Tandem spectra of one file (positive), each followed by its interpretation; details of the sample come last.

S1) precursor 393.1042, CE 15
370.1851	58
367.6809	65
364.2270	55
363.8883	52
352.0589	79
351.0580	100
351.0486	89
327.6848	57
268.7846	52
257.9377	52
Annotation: Mass differences fit C3H6 to 351.0580. Observed at 1192 s.

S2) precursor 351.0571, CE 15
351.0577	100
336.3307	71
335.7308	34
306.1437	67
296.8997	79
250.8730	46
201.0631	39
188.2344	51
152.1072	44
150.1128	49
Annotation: Unknown. Observed at 1204 s.

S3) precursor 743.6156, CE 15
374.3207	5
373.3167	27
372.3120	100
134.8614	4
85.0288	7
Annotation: Ion formula probably C42H83N2O8+. Observed at 1250 s.
Fragment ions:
85.0288 C4H5O2+

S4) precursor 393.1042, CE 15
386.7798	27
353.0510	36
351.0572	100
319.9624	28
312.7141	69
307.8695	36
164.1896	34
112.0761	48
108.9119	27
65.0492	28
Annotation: Mass differences fit C3H6 to 351.0572. Observed at 1314 s.

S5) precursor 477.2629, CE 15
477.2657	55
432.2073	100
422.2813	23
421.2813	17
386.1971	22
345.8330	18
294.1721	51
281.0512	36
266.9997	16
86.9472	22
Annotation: Mass differences fit C2H7N to 432.2073, C3H9NO2 to 386.1971. Observed at 1333 s.

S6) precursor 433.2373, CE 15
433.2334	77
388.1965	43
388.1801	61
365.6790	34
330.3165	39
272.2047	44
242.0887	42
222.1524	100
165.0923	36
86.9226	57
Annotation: Mass differences fit C2H7N to 388.1801. Observed at 1363 s.

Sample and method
Instrument: Waters SYNAPT G2-S
